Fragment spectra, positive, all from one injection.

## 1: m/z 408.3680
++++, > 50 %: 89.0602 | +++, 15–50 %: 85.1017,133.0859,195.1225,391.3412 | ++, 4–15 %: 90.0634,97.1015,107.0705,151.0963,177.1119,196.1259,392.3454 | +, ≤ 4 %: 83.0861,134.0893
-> [M+NH4]+ of C22H46O5; a weak lead is 2-[2-[2-(2-tetradecoxyethoxy)ethoxy]ethoxy]ethanol, CCCCCCCCCCCCCCOCCOCCOCCOCCO or something close to it. Likely class: Organooxygen compounds. (p = 0.69). Retention time: 5.8 min.
Assigned peaks: 85.1017 C6H13+; 97.1015 C7H13+; 107.0705 C4H11O3+; 151.0963 C6H15O4+; 195.1225 C8H19O5+; 391.3412 C22H47O5+ (loss of NH3)
Possible structures for C22H46O5 [M+NH4]+ (probability): 2-[2-[2-(2-tetradecoxyethoxy)ethoxy]ethoxy]ethanol, CCCCCCCCCCCCCCOCCOCCOCCOCCO, p=69%; none of these, p=31%

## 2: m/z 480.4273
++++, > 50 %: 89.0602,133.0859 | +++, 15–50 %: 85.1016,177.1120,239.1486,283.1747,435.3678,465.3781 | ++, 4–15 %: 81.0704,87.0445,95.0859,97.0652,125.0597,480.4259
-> [M+NH4]+ of C26H54O6; a weak lead is 2-[2-[2-[2-(2-hexadecoxyethoxy)ethoxy]ethoxy]ethoxy]ethanol, CCCCCCCCCCCCCCCCOCCOCCOCCOCCOCCO or something close to it. (p = 0.54). Retention time: 5.8 min.
Assigned peaks: 81.0704 C6H9+; 85.1016 C6H13+; 87.0445 C4H7O2+; 95.0859 C7H11+; 97.0652 C6H9O+; 125.0597 C7H9O2+; 239.1486 C10H23O6+; 435.3678 C24H51O6+ (loss of C2H7N); 480.4259 precursor
Possible structures for C26H54O6 [M+NH4]+ (probability): 2-[2-[2-[2-(2-hexadecoxyethoxy)ethoxy]ethoxy]ethoxy]ethanol, CCCCCCCCCCCCCCCCOCCOCCOCCOCCOCCO, p=54%; none of these, p=46%

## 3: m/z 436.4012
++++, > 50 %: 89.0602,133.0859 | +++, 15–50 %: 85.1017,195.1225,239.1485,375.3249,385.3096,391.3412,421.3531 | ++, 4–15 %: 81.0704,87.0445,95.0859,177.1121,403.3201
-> Tentative composition C24H54NO5+. This scan alone may not settle the call. (p = 0.62). Retention time: 5.8 min.
Assigned peaks: 81.0704 C6H9+; 85.1017 C6H13+; 87.0445 C4H7O2+; 95.0859 C7H11+; 195.1225 C8H19O5+; 391.3412 C22H47O5+ (loss of C2H7N)
Possible structures for C24H50O5 [M+NH4]+ (probability): 2-[2-[2-(2-hexadecoxyethoxy)ethoxy]ethoxy]ethanol, CCCCCCCCCCCCCCCCOCCOCCOCCOCCO, p=27%; none of these, p=73%

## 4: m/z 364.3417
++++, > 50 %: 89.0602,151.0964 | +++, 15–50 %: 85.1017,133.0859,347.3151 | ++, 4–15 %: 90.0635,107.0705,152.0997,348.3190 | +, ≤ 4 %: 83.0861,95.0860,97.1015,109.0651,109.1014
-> [M+NH4]+ of C20H42O4; a weak lead is 2-[2-(2-tetradecoxyethoxy)ethoxy]ethanol, CCCCCCCCCCCCCCOCCOCCOCCO or something close to it. Likely class: Organooxygen compounds. (p = 0.61). Retention time: 5.8 min.
Assigned peaks: 85.1017 C6H13+; 107.0705 C4H11O3+; 151.0964 C6H15O4+; 347.3151 C20H43O4+ (loss of NH3)
Possible structures for C20H42O4 [M+NH4]+ (probability): 2-[2-(2-tetradecoxyethoxy)ethoxy]ethanol, CCCCCCCCCCCCCCOCCOCCOCCO, p=61%; none of these, p=39%

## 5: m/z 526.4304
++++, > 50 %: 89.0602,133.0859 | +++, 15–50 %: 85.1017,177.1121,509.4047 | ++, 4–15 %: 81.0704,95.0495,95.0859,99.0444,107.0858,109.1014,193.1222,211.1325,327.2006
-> Likely formula C27H56O8 ([M+NH4]+, ion C27H60NO8+). Likely class: Organooxygen compounds. This scan alone may not settle the call. (p = 0.88). Retention time: 5.8 min.
Assigned peaks: 81.0704 C6H9+; 85.1017 C6H13+; 95.0495 C6H7O+; 95.0859 C7H11+; 99.0444 C5H7O2+; 107.0858 C8H11+; 109.1014 C8H13+; 193.1222 C12H17O2+; 211.1325 C12H19O3+; 327.2006 C14H31O8+; 509.4047 C27H57O8+ (loss of NH3)
Possible structures for C27H56O8 [M+NH4]+ (probability): CCCCCCCCCCCCCOCCOCCOCCOCCOCCOCCOCCO, p=30%; CC(C)CCCCCCCCCCOCCOCCOCCOCCOCCOCCOCCO, p=13%; none of these, p=57%

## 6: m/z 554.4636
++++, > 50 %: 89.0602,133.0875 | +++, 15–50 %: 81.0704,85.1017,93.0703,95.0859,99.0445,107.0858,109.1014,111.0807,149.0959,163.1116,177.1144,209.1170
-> The ion is C29H64NO8+. This scan alone may not settle the call. (p = 0.90). Retention time: 5.8 min.
Assigned peaks: 81.0704 C6H9+; 85.1017 C6H13+; 93.0703 C7H9+; 95.0859 C7H11+; 99.0445 C5H7O2+; 107.0858 C8H11+; 109.1014 C8H13+; 111.0807 C7H11O+; 163.1116 C11H15O+; 209.1170 C12H17O3+

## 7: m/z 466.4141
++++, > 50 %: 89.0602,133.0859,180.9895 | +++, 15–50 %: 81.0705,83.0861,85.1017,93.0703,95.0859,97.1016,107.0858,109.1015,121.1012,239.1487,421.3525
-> Low-mass fragments fit 109.1015 C8H13+, 107.0858 C8H11+, 97.1016 C7H13+, 95.0859 C7H11+, 93.0703 C7H9+, 89.0602 C4H9O2+, 85.1017 C6H13+, 83.0861 C6H11+, 81.0705 C6H9+. Commonly read as 89.0602 (polyethylene glycol unit), though other structures fit. Retention time: 5.8 min.

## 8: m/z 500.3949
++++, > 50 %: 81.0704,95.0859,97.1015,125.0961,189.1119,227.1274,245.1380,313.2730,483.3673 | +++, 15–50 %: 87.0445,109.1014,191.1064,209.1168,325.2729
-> Likely formula C28H50O6 ([M+NH4]+, ion C28H54NO6+). This scan alone may not settle the call. (p = 0.71). Retention time: 5.8 min.
Assigned peaks: 81.0704 C6H9+; 87.0445 C4H7O2+; 95.0859 C7H11+; 97.1015 C7H13+; 109.1014 C8H13+; 189.1119 C9H17O4+; 191.1064 C12H15O2+; 209.1168 C12H17O3+; 227.1274 C12H19O4+; 245.1380 C12H21O5+; 313.2730 C19H37O3+; 325.2729 C20H37O3+; 483.3673 C28H51O6+ (loss of NH3)

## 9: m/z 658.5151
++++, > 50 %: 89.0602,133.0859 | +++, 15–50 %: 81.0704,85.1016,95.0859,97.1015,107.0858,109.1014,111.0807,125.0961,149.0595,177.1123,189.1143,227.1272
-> Low-mass fragments fit 111.0807 C7H11O+, 109.1014 C8H13+, 107.0858 C8H11+, 97.1015 C7H13+, 95.0859 C7H11+, 89.0602 C4H9O2+, 85.1016 C6H13+, 81.0704 C6H9+. Commonly read as 89.0602 (polyethylene glycol unit), though other structures fit. Retention time: 5.9 min.

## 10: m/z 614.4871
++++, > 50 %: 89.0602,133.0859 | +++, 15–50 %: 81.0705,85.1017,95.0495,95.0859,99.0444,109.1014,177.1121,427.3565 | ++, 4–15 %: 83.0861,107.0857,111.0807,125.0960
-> Low-mass fragments fit 111.0807 C7H11O+, 109.1014 C8H13+, 107.0857 C8H11+, 99.0444 C5H7O2+, 95.0859 C7H11+, 95.0495 C6H7O+, 89.0602 C4H9O2+, 85.1017 C6H13+, 83.0861 C6H11+, 81.0705 C6H9+. Commonly read as 89.0602 (polyethylene glycol unit), though other structures fit. Retention time: 5.9 min.

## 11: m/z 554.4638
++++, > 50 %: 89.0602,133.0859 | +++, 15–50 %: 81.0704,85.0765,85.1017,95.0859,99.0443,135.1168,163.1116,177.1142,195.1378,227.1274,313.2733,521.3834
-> Likely formula C29H60O8 ([M+NH4]+, ion C29H64NO8+). This scan alone may not settle the call. (p = 0.78). Retention time: 5.9 min.
Assigned peaks: 81.0704 C6H9+; 85.1017 C6H13+; 95.0859 C7H11+; 99.0443 C5H7O2+; 135.1168 C10H15+; 163.1116 C11H15O+; 195.1378 C12H19O2+; 227.1274 C12H19O4+
Possible structures for C29H60O8 [M+NH4]+ (probability): CCCCCCCCCCCCCCCOCCOCCOCCOCCOCCOCCOCCO, p=30%; CC(C)CCCC(C)CCCC(C)CCOCCOCCOCCOCCOCCOCCOCCO, p=3%; none of these, p=67%

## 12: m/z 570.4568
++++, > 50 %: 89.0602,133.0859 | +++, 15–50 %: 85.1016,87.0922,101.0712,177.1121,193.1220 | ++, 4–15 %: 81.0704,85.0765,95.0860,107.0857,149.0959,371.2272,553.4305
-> Likely formula C29H60O9 ([M+NH4]+, ion C29H64NO9+). (p = 0.89). Retention time: 6.0 min.
Assigned peaks: 81.0704 C6H9+; 85.1016 C6H13+; 89.0602 C4H9O2+; 95.0860 C7H11+; 107.0857 C8H11+; 177.1121 C8H17O4+; 193.1220 C12H17O2+; 371.2272 C16H35O9+; 553.4305 C29H61O9+ (loss of NH3)
Possible structures for C29H60O9 [M+NH4]+ (probability): CCCCCCCCCCCCCOCCOCCOCCOCCOCCOCCOCCOCCO, p=30%; CC(C)CCCCCCCCCCOCCOCCOCCOCCOCCOCCOCCOCCO, p=7%; none of these, p=63%

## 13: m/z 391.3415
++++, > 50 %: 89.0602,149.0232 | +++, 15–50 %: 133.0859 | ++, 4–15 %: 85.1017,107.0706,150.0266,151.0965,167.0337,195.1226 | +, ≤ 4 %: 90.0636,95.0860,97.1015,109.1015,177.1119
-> The ion is C22H47O5+. Likely class: Organooxygen compounds. May be an in-source fragment. (p = 1.00). Retention time: 6.0 min.
Assigned peaks: 85.1017 C6H13+; 107.0706 C4H11O3+; 151.0965 C6H15O4+; 195.1226 C8H19O5+

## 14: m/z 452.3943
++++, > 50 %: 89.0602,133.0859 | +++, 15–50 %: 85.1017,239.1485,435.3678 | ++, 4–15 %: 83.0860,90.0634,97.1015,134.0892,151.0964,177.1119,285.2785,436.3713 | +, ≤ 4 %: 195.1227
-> [M+NH4]+ of C24H50O6; a weak lead is CCCCCCCCCCCCCCOCCOCCOCCOCCOCCO or something close to it. Likely class: Organooxygen compounds. (p = 0.54). Retention time: 6.0 min.
Assigned peaks: 83.0860 C6H11+; 85.1017 C6H13+; 97.1015 C7H13+; 151.0964 C6H15O4+; 239.1485 C10H23O6+; 435.3678 C24H51O6+ (loss of NH3)
Possible structures for C24H50O6 [M+NH4]+ (probability): CCCCCCCCCCCCCCOCCOCCOCCOCCOCCO, p=54%; none of these, p=46%

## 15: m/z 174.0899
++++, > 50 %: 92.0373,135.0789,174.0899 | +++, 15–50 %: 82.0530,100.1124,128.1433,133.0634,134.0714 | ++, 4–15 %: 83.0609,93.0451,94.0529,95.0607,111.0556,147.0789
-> Mass differences fit HCN to 147.0789. Low-mass fragments fit 134.0714 C7H8N3+, 95.0607 C5H7N2+. Retention time: 6.1 min.

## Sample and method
Source given for the study: drinking fountain
Instrument: Q Exactive
Preparation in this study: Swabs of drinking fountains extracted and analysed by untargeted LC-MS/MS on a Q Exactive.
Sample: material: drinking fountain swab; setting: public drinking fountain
Study: Wide MS Course Human Habitat Group 5
Tags: Metabolomics, Meta-metabolimcs
